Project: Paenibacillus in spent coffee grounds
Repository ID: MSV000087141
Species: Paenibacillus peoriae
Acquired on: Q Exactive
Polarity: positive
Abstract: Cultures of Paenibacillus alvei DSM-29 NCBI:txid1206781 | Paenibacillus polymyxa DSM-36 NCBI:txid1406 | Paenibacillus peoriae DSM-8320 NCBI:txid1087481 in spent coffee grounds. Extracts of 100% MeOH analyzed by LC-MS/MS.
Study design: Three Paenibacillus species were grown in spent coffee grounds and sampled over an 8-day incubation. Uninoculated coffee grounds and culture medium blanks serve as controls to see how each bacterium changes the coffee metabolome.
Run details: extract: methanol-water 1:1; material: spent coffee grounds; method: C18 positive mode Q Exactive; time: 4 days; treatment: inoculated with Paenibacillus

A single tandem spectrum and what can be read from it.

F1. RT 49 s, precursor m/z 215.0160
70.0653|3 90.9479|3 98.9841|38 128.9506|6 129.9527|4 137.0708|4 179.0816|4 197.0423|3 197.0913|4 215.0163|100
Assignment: Likely inorganic or metal-containing ion. This scan alone may not settle the call.
